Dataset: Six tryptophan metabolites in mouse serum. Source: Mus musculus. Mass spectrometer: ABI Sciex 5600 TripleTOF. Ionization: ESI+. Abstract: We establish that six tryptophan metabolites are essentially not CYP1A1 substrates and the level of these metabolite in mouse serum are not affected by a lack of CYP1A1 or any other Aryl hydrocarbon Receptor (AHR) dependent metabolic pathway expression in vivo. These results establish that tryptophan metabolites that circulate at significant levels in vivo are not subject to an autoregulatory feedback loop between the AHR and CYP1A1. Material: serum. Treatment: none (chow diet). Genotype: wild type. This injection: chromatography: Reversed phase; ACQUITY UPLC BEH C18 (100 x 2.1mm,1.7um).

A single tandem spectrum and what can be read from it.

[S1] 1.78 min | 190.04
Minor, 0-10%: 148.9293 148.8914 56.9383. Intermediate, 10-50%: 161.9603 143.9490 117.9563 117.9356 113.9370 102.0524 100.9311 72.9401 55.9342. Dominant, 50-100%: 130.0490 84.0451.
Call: Likely inorganic or metal-containing ion. A better scan would help confirm this. Confidence 0.78.
